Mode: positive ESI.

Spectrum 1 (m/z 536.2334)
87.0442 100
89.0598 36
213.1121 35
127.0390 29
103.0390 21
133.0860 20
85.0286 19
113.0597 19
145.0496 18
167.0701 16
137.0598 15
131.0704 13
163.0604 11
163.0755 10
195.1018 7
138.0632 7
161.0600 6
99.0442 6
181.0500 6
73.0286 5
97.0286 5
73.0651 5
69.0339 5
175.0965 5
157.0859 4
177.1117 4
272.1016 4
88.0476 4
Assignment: Ion C23H38NO13+, likely [M+NH4]+ of C23H34O13; structure open. (p = 0.85). Observed at 1.9 min.
Peak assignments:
- 69.0339 = C4H5O+
- 73.0286 = C3H5O2+
- 73.0651 = C4H9O+
- 85.0286 = C4H5O2+
- 87.0442 = C4H7O2+
- 89.0598 = C4H9O2+
- 97.0286 = C5H5O2+
- 99.0442 = C5H7O2+
- 103.0390 = C4H7O3+
- 113.0597 = C6H9O2+
- 127.0390 = C6H7O3+
- 131.0704 = C6H11O3+
- 133.0860 = C6H13O3+
- 137.0598 = C8H9O2+
- 145.0496 = C6H9O4+
- 157.0859 = C8H13O3+
- 161.0600 = C10H9O2+
- 163.0604 = C6H11O5+
- 163.0755 = C10H11O2+
- 167.0701 = C9H11O3+
- 175.0965 = C8H15O4+
- 177.1117 = C8H17O4+
- 181.0500 = C9H9O4+
- 195.1018 = C11H15O3+
- 213.1121 = C11H17O4+

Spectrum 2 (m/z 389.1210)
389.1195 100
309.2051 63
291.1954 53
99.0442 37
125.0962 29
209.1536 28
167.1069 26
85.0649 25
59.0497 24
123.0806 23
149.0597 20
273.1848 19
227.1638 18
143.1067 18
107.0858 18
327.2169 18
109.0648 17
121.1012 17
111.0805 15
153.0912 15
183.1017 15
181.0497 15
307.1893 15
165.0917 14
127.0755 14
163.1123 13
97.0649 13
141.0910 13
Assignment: Low-mass fragments fit 163.1123 C11H15O+, 121.1012 C9H13+, 107.0858 C8H11+, 59.0497 C3H7O+. Formula: undetermined. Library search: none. Observed at 2.4 min.

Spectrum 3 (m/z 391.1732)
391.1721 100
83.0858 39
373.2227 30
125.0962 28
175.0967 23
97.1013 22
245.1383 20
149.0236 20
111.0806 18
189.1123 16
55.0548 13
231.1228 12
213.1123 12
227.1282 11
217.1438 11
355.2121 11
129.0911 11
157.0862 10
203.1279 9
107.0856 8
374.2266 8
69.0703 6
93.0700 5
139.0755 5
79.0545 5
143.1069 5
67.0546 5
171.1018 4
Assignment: Tentative composition C19H28NaO7+. This spectrum alone may not be enough to confirm it. (p = 0.64). Observed at 2.8 min.
Peak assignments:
- 55.0548 = C4H7+
- 67.0546 = C5H7+
- 69.0703 = C5H9+
- 79.0545 = C6H7+
- 83.0858 = C6H11+
- 93.0700 = C7H9+
- 97.1013 = C7H13+
- 107.0856 = C8H11+
- 111.0806 = C7H11O+
- 125.0962 = C8H13O+
- 129.0911 = C7H13O2+
- 139.0755 = C8H11O2+
- 143.1069 = C8H15O2+
- 149.0236 = C8H5O3+
- 157.0862 = C8H13O3+
- 171.1018 = C9H15O3+
- 175.0967 = C8H15O4+
- 189.1123 = C9H17O4+
- 203.1279 = C10H19O4+
- 213.1123 = C11H17O4+
- 217.1438 = C11H21O4+
- 227.1282 = C12H19O4+
- 231.1228 = C11H19O5+
- 245.1383 = C12H21O5+
- 391.1721 = C19H28NaO7+ (precursor)

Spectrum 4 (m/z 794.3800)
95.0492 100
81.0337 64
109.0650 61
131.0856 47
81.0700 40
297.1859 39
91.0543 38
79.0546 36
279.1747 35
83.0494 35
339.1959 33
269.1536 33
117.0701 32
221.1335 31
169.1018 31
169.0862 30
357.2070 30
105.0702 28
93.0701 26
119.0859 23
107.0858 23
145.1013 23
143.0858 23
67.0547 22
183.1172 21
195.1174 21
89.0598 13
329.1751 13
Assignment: Low-mass fragments fit 169.1018 C13H13+, 145.1013 C11H13+, 143.0858 C11H11+, 131.0856 C10H11+, 119.0859 C9H11+, 117.0701 C9H9+, 107.0858 C8H11+, 105.0702 C8H9+, 93.0701 C7H9+, 91.0543 C7H7+, 89.0598 C4H9O2+, 83.0494 C5H7O+, 81.0700 C6H9+, 81.0337 C5H5O+, 79.0546 C6H7+, 67.0547 C5H7+. Commonly read as 91.0543 (benzyl or tropylium), though other structures fit. Formula: undetermined. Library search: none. Observed at 3.3 min.

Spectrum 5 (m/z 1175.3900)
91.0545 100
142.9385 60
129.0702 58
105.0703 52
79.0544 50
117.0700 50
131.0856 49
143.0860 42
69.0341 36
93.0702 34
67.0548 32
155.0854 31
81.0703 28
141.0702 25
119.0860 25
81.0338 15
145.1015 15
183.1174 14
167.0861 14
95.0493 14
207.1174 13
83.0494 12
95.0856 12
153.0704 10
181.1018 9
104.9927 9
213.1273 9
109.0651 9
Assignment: Low-mass fragments fit 155.0854 C12H11+, 145.1015 C11H13+, 143.0860 C11H11+, 141.0702 C11H9+, 131.0856 C10H11+, 129.0702 C10H9+, 119.0860 C9H11+, 117.0700 C9H9+, 109.0651 C7H9O+, 105.0703 C8H9+, 95.0856 C7H11+, 93.0702 C7H9+, 91.0545 C7H7+, 83.0494 C5H7O+, 81.0703 C6H9+, 81.0338 C5H5O+, 79.0544 C6H7+, 69.0341 C4H5O+, 67.0548 C5H7+. Commonly read as 91.0545 (benzyl or tropylium), though other structures fit. Formula: undetermined. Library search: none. Observed at 3.4 min.

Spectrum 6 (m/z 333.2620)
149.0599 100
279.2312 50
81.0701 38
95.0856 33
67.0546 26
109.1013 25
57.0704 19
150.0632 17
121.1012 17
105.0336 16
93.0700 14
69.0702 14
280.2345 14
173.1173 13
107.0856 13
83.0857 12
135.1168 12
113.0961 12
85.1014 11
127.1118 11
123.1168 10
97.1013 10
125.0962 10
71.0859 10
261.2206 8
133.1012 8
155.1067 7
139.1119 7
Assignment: The ion is C18H37O5+. Class: Fatty Acyls. (p = 1.00). Observed at 3.4 min.
Peak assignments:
- 57.0704 = C4H9+
- 67.0546 = C5H7+
- 69.0702 = C5H9+
- 71.0859 = C5H11+
- 81.0701 = C6H9+
- 83.0857 = C6H11+
- 85.1014 = C6H13+
- 93.0700 = C7H9+
- 95.0856 = C7H11+
- 97.1013 = C7H13+
- 105.0336 = C7H5O+
- 107.0856 = C8H11+
- 109.1013 = C8H13+
- 113.0961 = C7H13O+
- 121.1012 = C9H13+
- 123.1168 = C9H15+
- 125.0962 = C8H13O+
- 127.1118 = C8H15O+
- 133.1012 = C10H13+
- 135.1168 = C10H15+
- 139.1119 = C9H15O+
- 155.1067 = C9H15O2+
- 173.1173 = C9H17O3+
- 261.2206 = C18H29O+
- 279.2312 = C18H31O2+

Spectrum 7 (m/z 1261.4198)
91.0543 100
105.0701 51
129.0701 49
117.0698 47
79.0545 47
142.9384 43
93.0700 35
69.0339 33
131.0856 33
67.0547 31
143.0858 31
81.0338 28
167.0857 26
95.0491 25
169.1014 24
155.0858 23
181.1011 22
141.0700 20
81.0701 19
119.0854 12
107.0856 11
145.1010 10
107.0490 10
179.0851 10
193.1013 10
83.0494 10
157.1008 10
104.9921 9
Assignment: Low-mass fragments fit 169.1014 C13H13+, 157.1008 C12H13+, 155.0858 C12H11+, 145.1010 C11H13+, 143.0858 C11H11+, 141.0700 C11H9+, 131.0856 C10H11+, 129.0701 C10H9+, 119.0854 C9H11+, 117.0698 C9H9+, 107.0856 C8H11+, 105.0701 C8H9+, 93.0700 C7H9+, 91.0543 C7H7+, 83.0494 C5H7O+, 81.0701 C6H9+, 81.0338 C5H5O+, 79.0545 C6H7+, 69.0339 C4H5O+, 67.0547 C5H7+. Commonly read as 91.0543 (benzyl or tropylium), though other structures fit. Formula: undetermined. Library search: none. Observed at 3.5 min.

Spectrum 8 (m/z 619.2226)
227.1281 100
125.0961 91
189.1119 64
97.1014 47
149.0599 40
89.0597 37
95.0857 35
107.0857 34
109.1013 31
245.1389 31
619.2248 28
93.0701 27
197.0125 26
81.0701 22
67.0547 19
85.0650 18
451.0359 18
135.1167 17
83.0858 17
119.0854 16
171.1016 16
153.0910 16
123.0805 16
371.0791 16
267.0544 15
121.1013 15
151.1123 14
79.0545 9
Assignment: Candidate ion formulas, none certain: C27H39O16+ (96% of fragment height). The first would be C27H38O16 as [M+H]+. Assuming C27H39O16+: peaks explained: 451.0359 C15H15O16+, 245.1389 C12H21O5+, 227.1281 C12H19O4+, 189.1119 C9H17O4+, 171.1016 C9H15O3+, 153.0910 C9H13O2+, 151.1123 C10H15O+, 149.0599 C9H9O2+, 135.1167 C10H15+, 125.0961 C8H13O+, 123.0805 C8H11O+, 121.1013 C9H13+, 119.0854 C9H11+, 109.1013 C8H13+, 107.0857 C8H11+, 97.1014 C7H13+, 95.0857 C7H11+, 93.0701 C7H9+, 89.0597 C4H9O2+, 85.0650 C5H9O+, 83.0858 C6H11+, 81.0701 C6H9+, 79.0545 C6H7+, 67.0547 C5H7+. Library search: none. Observed at 3.9 min.

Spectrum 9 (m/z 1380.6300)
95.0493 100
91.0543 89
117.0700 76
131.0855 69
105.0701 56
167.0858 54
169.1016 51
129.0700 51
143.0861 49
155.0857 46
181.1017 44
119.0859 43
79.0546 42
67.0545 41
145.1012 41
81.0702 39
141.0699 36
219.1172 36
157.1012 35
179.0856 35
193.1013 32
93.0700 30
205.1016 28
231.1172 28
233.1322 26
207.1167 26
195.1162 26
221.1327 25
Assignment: Low-mass fragments fit 169.1016 C13H13+, 157.1012 C12H13+, 155.0857 C12H11+, 145.1012 C11H13+, 143.0861 C11H11+, 141.0699 C11H9+, 131.0855 C10H11+, 129.0700 C10H9+, 119.0859 C9H11+, 117.0700 C9H9+, 105.0701 C8H9+, 95.0493 C6H7O+, 93.0700 C7H9+, 91.0543 C7H7+, 81.0702 C6H9+, 79.0546 C6H7+, 67.0545 C5H7+. Commonly read as 91.0543 (benzyl or tropylium), though other structures fit. Formula: undetermined. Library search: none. Observed at 4.0 min.

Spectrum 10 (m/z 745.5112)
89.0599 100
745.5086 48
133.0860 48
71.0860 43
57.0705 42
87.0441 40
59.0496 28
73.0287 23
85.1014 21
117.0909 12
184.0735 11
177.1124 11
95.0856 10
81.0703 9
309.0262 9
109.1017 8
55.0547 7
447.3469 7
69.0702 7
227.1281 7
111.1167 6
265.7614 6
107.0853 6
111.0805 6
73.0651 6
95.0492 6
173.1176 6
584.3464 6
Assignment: Tentative composition C38H74NaO12+. This ion alone may not settle the call. (p = 0.55). Observed at 5.3 min.
Peak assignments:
- 55.0547 = C4H7+
- 57.0705 = C4H9+
- 59.0496 = C3H7O+
- 69.0702 = C5H9+
- 71.0860 = C5H11+
- 73.0287 = C3H5O2+
- 73.0651 = C4H9O+
- 81.0703 = C6H9+
- 85.1014 = C6H13+
- 87.0441 = C4H7O2+
- 89.0599 = C4H9O2+
- 95.0492 = C6H7O+
- 95.0856 = C7H11+
- 107.0853 = C8H11+
- 109.1017 = C8H13+
- 111.0805 = C7H11O+
- 111.1167 = C8H15+
- 117.0909 = C6H13O2+
- 133.0860 = C6H13O3+
- 173.1176 = C9H17O3+
- 177.1124 = C8H17O4+
- 184.0735 = C9H12O4+•
- 227.1281 = C12H19O4+
- 447.3469 = C26H48NaO4+
- 745.5086 = C38H74NaO12+ (precursor)

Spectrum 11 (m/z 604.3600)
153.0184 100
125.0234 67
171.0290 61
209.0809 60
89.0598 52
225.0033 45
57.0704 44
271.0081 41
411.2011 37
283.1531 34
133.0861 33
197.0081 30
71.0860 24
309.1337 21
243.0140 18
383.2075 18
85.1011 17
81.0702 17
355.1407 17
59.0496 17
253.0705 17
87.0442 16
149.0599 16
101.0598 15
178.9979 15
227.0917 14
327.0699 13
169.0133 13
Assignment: Low-mass fragments fit 89.0598 C4H9O2+, 87.0442 C4H7O2+, 85.1011 C6H13+, 81.0702 C6H9+, 71.0860 C5H11+, 59.0496 C3H7O+, 57.0704 C4H9+. Commonly read as 89.0598 (polyethylene glycol unit), though other structures fit. Candidate ion formulas, none certain: C30H55NO9P+ (100% of fragment height). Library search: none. Observed at 5.4 min.

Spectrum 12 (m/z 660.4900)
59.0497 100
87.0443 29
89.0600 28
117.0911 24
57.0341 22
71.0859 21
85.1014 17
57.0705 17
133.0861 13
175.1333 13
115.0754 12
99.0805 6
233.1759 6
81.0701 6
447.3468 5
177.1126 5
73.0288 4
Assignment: Ion C32H70NO12+, likely [M+NH4]+ of C32H66O12; structure open. Class: Organooxygen compounds. (p = 0.80). Observed at 5.8 min.
Possible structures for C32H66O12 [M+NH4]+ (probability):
- 0.09 CCOCC(O)COC(C)COC(C)COC(C)COC(C)COC(C)COC(C)COC(C)COC(C)COC(C)CO
- 0.04 CC(CO)OCC(C)OCC(C)OCC(C)OCC(C)OCC(C)OCC(C)OCC(C)OCC(C)OCC(C)OCCO (in silico)
- 0.87 something else
Peak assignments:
- 57.0341 = C3H5O+
- 57.0705 = C4H9+
- 59.0497 = C3H7O+
- 71.0859 = C5H11+
- 73.0288 = C3H5O2+
- 81.0701 = C6H9+
- 85.1014 = C6H13+
- 87.0443 = C4H7O2+
- 89.0600 = C4H9O2+
- 99.0805 = C6H11O+
- 115.0754 = C6H11O2+
- 117.0911 = C6H13O2+
- 133.0861 = C6H13O3+
- 175.1333 = C9H19O3+
- 177.1126 = C8H17O4+
- 233.1759 = C12H25O4+

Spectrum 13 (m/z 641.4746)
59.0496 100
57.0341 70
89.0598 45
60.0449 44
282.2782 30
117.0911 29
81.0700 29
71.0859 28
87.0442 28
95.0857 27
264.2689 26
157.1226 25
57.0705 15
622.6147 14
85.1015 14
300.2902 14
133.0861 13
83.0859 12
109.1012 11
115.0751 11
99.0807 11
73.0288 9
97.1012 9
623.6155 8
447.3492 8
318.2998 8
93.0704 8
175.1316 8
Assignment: Tentative composition C38H66NaO6+. This ion alone may not settle the call. (p = 0.66). Observed at 5.9 min.
Peak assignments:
- 57.0341 = C3H5O+
- 57.0705 = C4H9+
- 59.0496 = C3H7O+
- 71.0859 = C5H11+
- 73.0288 = C3H5O2+
- 81.0700 = C6H9+
- 83.0859 = C6H11+
- 85.1015 = C6H13+
- 87.0442 = C4H7O2+
- 93.0704 = C7H9+
- 95.0857 = C7H11+
- 97.1012 = C7H13+
- 99.0807 = C6H11O+
- 109.1012 = C8H13+
- 115.0751 = C6H11O2+
- 117.0911 = C6H13O2+
- 157.1226 = C9H17O2+
- 447.3492 = C28H47O4+

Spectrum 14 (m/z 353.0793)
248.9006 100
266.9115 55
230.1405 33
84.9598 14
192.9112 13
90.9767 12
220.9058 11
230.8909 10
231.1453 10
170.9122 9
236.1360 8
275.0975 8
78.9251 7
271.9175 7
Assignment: Tentative composition C18H18KO5+. This ion alone may not settle the call. Some main peaks are unassigned, so the spectrum may be mixed. Observed at 7.9 min.

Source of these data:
Organism or sample type: Homo sapiens
Acquired on: Q Exactive
Material: arm skin swab
Time: day 1
Extract: ethanol-water (9:1)
Method: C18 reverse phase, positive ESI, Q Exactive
Tags: SEED, untargeted metabolomics, fecal
